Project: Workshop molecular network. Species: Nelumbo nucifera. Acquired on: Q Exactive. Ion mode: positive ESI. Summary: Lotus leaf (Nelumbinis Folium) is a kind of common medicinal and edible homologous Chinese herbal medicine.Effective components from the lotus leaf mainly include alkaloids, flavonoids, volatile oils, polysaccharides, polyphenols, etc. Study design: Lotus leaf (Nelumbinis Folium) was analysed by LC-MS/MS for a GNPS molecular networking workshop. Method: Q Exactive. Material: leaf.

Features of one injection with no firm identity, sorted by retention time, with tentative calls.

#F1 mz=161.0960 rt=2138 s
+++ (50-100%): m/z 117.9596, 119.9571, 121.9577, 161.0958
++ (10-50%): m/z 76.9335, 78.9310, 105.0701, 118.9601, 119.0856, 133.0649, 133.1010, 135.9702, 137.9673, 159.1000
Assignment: Best ion formula, uncertain: C11H13O+. This spectrum alone may not be enough to confirm it. Much of the strong signal is not assigned to this ion.

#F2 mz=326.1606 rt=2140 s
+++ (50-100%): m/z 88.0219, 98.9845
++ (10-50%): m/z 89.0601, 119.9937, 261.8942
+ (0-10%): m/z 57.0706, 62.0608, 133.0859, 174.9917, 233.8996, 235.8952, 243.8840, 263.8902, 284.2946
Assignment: Tentatively CN(C)C(=S)Sc1cc(C(C)(C)C)c(O)c(C(C)(C)C)c1 or a related isomer (C17H27NOS2, [M+H]+). Estimated probability 0.51.
Structure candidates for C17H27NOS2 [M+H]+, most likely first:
  CN(C)C(=S)Sc1cc(C(C)(C)C)c(O)c(C(C)(C)C)c1 (0.36)
  none of these (0.64)
Peaks:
  119.9937 C3H6NS2+
  88.0219 C3H6NS+
  57.0706 C4H9+

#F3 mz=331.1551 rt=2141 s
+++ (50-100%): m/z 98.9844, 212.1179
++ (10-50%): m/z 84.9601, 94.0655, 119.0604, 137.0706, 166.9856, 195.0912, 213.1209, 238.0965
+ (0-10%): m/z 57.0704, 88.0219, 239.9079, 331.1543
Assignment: Best ion formula, uncertain: C20H19N4O+. Estimated probability 0.69.
Structure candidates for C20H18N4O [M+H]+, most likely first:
  1-(N,N'-diphenylcarbamimidoyl)-3-phenylurea, O=C(NC(=Nc1ccccc1)Nc1ccccc1)Nc1ccccc1 (0.34)
  none of these (0.66)
Peaks:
  331.1543 precursor
  212.1179 C13H14N3+
  195.0912 C13H11N2+
  137.0706 C7H9N2O+
  119.0604 C7H7N2+
  94.0655 C6H8N+
  57.0704 C4H9+

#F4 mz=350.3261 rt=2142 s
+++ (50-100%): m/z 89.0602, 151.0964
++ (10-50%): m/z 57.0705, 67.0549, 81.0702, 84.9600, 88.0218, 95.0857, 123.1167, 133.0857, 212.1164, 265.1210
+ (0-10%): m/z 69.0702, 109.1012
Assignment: Tentatively 2-[2-(2-tridecoxyethoxy)ethoxy]ethanol, CCCCCCCCCCCCCOCCOCCOCCO or a related isomer (C19H40O4, [M+NH4]+). Estimated probability 0.51.
Structure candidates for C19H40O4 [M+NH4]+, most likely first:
  2-[2-(2-tridecoxyethoxy)ethoxy]ethanol, CCCCCCCCCCCCCOCCOCCOCCO (0.13)
  none of these (0.87)
Peaks:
  151.0964 C6H15O4+
  123.1167 C9H15+
  109.1012 C8H13+
  95.0857 C7H11+
  81.0702 C6H9+
  69.0702 C5H9+
  67.0549 C5H7+
  57.0705 C4H9+

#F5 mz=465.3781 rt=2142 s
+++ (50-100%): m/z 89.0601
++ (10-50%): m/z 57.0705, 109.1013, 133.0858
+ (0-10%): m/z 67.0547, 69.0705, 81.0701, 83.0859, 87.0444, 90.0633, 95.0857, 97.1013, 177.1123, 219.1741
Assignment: Ion C25H53O7+, likely [M+H]+ of C25H52O7; structure open. Estimated probability 0.79.
Structure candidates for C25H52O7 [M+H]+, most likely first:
  CCCCCCCCCCCCCOCCOCCOCCOCCOCCOCCO (0.14)
  none of these (0.86)
Peaks:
  219.1741 C15H23O+
  109.1013 C8H13+
  97.1013 C7H13+
  95.0857 C7H11+
  87.0444 C4H7O2+
  83.0859 C6H11+
  81.0701 C6H9+
  69.0705 C5H9+
  67.0547 C5H7+
  57.0705 C4H9+

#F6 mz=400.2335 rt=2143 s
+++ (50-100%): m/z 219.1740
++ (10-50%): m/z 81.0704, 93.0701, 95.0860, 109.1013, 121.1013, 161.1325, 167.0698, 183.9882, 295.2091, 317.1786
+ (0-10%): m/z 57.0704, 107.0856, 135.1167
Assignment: Small ions: 161.1325 C12H17+, 135.1167 C10H15+, 121.1013 C9H13+, 109.1013 C8H13+, 107.0856 C8H11+, 95.0860 C7H11+, 93.0701 C7H9+, 81.0704 C6H9+. Candidate ion formulas, none certain: C20H34NO7+, score 0.36.

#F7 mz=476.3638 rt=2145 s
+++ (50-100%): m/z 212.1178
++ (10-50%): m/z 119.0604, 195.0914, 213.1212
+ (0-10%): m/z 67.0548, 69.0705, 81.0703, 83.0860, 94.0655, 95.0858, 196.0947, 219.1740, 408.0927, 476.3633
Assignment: Best ion formula, uncertain: C31H46N3O+. Estimated probability 0.58.
Peaks:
  476.3633 precursor
  219.1740 C15H23O+
  212.1178 C13H14N3+
  195.0914 C13H11N2+
  119.0604 C7H7N2+
  94.0655 C6H8N+

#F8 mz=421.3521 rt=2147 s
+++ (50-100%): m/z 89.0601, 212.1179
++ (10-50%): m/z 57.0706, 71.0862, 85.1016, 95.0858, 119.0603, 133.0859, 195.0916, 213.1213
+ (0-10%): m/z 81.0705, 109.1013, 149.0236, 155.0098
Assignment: Ion C23H49O6+, likely [M+H]+ of C23H48O6; structure open. A better scan would help confirm this. Estimated probability 0.81.
Structure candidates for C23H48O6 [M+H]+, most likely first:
  2-[2-[2-[2-(2-tridecoxyethoxy)ethoxy]ethoxy]ethoxy]ethanol, CCCCCCCCCCCCCOCCOCCOCCOCCOCCO (0.26)
  CCCCCCCC(CCCCC)OCCOCCOCCOCCOCCO (0.03)
  CCCCCCCCC(CCCC)OCCOCCOCCOCCOCCO (0.03)
  none of these (0.68)
Peaks:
  109.1013 C8H13+
  95.0858 C7H11+
  85.1016 C6H13+
  81.0705 C6H9+
  71.0862 C5H11+
  57.0706 C4H9+

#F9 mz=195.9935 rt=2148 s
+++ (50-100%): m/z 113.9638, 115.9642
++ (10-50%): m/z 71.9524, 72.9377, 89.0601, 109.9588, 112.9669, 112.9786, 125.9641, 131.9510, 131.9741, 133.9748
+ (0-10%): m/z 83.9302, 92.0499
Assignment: Reads as inorganic or metal-containing ion. Estimated probability 0.80.

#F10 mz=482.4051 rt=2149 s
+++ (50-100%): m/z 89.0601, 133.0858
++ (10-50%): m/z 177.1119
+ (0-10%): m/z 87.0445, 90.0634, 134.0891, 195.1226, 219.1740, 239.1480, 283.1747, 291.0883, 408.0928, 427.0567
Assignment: Ion C25H56NO7+, likely [M+NH4]+ of C25H52O7; structure open. Likely class: Organooxygen compounds. Estimated probability 0.87.
Structure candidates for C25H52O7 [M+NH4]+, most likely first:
  CCCCCCCCCCCCCOCCOCCOCCOCCOCCOCCO (0.15)
  CCCCCCCCCCCC(C)OCCOCCOCCOCCOCCOCCO (in silico) (0.08)
  none of these (0.77)
Peaks:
  283.1747 C12H27O7+
  219.1740 C15H23O+

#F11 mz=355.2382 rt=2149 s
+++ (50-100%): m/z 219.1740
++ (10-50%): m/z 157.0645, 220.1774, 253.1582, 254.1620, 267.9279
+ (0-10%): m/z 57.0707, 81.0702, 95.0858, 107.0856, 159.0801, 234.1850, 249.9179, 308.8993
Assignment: Small ions: 157.0645 C11H9O+, 107.0856 C8H11+, 95.0858 C7H11+, 81.0702 C6H9+.

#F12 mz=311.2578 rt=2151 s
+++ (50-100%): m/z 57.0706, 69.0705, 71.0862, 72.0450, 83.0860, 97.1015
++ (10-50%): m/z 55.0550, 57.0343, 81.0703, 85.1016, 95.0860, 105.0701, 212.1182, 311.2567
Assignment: A weak lead: MG 16:1, C19H36O4, [M+H-H2O]+. Estimated probability 0.62.
Peaks:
  311.2567 precursor
  105.0701 C8H9+
  97.1015 C7H13+
  95.0860 C7H11+
  85.1016 C6H13+
  83.0860 C6H11+
  81.0703 C6H9+
  71.0862 C5H11+
  69.0705 C5H9+
  57.0706 C4H9+
  57.0343 C3H5O+
  55.0550 C4H7+

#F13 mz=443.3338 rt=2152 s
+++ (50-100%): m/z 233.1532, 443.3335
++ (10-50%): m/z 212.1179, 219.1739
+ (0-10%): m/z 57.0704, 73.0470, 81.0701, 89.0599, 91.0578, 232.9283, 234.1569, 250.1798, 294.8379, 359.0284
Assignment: The ion is C23H48NaO6+. Another ion of the same compound would help confirm this.

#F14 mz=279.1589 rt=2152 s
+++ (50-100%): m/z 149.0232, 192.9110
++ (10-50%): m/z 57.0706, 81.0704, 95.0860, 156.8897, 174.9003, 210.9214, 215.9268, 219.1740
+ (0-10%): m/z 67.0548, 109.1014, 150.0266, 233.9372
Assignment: Ion C16H23O4+, likely [M+H]+ of C16H22O4; structure open. Much of the strong signal is not assigned to this ion.

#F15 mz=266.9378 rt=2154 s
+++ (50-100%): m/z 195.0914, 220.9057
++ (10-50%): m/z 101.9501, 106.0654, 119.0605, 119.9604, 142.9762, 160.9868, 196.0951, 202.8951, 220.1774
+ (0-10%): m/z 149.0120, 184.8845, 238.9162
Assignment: No annotation.

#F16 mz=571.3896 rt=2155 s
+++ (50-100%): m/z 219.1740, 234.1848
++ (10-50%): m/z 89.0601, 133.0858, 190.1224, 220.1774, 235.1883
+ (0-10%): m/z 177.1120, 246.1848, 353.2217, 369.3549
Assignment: Small ions: 133.0858 C6H13O3+, 89.0601 C4H9O2+. Possible markers: 89.0601 (polyethylene glycol unit).

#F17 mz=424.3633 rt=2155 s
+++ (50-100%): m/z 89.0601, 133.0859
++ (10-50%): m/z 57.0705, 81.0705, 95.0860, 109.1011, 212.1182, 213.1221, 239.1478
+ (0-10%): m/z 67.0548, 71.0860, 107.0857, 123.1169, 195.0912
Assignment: Best ion formula, uncertain: C22H50NO6+. This spectrum alone may not be enough to confirm it. Estimated probability 0.71.
Peaks:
  123.1169 C9H15+
  109.1011 C8H13+
  107.0857 C8H11+
  95.0860 C7H11+
  81.0705 C6H9+
  71.0860 C5H11+
  67.0548 C5H7+
  57.0705 C4H9+

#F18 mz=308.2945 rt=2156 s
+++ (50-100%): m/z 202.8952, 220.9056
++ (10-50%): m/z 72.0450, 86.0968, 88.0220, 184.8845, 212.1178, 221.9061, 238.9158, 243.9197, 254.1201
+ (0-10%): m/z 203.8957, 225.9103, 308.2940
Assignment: Best ion formula, uncertain: C20H38NO+. This spectrum alone may not be enough to confirm it. Much of the strong signal is not assigned to this ion.

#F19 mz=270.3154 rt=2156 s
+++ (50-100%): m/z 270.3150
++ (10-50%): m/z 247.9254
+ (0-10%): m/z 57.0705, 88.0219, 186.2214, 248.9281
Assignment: The ion is C18H40N+.

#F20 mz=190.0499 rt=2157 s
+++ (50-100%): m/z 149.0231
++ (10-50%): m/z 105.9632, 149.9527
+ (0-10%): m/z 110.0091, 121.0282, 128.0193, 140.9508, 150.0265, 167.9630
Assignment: Best ion formula, uncertain: C10H8NO3+. Estimated probability 0.53.
Peaks:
  149.0231 C8H5O3+ (C2H3N lost)

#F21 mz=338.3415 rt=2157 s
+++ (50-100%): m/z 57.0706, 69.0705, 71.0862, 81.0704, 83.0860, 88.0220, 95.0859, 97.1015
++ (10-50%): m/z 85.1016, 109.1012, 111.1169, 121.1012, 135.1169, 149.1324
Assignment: Probably FA 22:1 amide, C22H43NO, as [M+H]+. Estimated probability 0.84.
Peaks:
  149.1324 C11H17+
  135.1169 C10H15+
  121.1012 C9H13+
  111.1169 C8H15+
  109.1012 C8H13+
  97.1015 C7H13+
  95.0859 C7H11+
  85.1016 C6H13+
  83.0860 C6H11+
  81.0704 C6H9+
  71.0862 C5H11+
  69.0705 C5H9+
  57.0706 C4H9+

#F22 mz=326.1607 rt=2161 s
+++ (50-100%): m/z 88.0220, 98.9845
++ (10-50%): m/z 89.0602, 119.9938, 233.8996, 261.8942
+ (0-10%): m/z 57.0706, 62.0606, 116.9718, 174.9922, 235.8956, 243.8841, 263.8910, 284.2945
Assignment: Tentatively CN(C)C(=S)Sc1cc(C(C)(C)C)c(O)c(C(C)(C)C)c1 or a related isomer (C17H27NOS2, [M+H]+). Much of the strong signal is not assigned to this ion.

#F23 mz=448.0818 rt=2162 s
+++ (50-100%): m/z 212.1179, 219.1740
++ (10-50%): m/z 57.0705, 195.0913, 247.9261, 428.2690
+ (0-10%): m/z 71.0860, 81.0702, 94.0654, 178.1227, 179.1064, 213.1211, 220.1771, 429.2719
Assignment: Small ions: 94.0654 C6H8N+, 81.0702 C6H9+, 71.0860 C5H11+.

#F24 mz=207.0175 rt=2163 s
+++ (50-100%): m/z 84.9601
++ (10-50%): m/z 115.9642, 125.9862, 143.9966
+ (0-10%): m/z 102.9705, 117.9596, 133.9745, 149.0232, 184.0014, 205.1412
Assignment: Reads as inorganic or metal-containing ion. Estimated probability 0.80.

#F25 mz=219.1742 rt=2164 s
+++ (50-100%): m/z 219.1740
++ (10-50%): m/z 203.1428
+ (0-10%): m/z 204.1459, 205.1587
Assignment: Ion C15H23O+, likely [M+H]+ of C15H22O; structure open. Estimated probability 0.79.
Peaks:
  219.1740 precursor
  205.1587 C14H21O+ (CH2 lost)
  203.1428 C14H19O+ (CH4 lost)

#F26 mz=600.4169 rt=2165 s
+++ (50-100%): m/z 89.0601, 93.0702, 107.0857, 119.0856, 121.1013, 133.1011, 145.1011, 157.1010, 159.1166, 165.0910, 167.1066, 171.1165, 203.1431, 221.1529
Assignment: Small ions: 171.1165 C13H15+, 159.1166 C12H15+, 157.1010 C12H13+, 145.1011 C11H13+, 133.1011 C10H13+, 121.1013 C9H13+, 119.0856 C9H11+, 107.0857 C8H11+, 93.0702 C7H9+, 89.0601 C4H9O2+. Possible markers: 89.0601 (polyethylene glycol unit).

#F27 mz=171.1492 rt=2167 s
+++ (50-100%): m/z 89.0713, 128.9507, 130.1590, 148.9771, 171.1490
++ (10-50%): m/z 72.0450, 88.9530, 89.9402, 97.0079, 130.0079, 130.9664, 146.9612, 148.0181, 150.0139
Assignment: Best ion formula, uncertain: C9H19N2O+. This spectrum alone may not be enough to confirm it. Much of the strong signal is not assigned to this ion.

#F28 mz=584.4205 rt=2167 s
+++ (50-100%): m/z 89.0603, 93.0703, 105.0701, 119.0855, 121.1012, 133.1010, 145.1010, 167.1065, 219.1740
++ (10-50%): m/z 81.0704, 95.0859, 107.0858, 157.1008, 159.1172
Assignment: Small ions: 159.1172 C12H15+, 145.1010 C11H13+, 133.1010 C10H13+, 121.1012 C9H13+, 119.0855 C9H11+, 107.0858 C8H11+, 105.0701 C8H9+, 95.0859 C7H11+, 93.0703 C7H9+, 81.0704 C6H9+.

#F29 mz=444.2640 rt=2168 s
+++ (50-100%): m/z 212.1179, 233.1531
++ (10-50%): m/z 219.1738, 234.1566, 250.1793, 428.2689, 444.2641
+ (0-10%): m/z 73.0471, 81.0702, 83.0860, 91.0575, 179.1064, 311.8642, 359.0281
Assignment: Candidate ion formulas, none certain: C28H34N3O2+, score 0.65. If right, neutral C28H33N3O2, [M+H]+. Under C28H34N3O2+: assigned ions: 233.1531 C15H21O2+, 219.1738 C15H23O+, 212.1179 C13H14N3+, 179.1064 C11H15O2+, 83.0860 C6H11+, 81.0702 C6H9+.
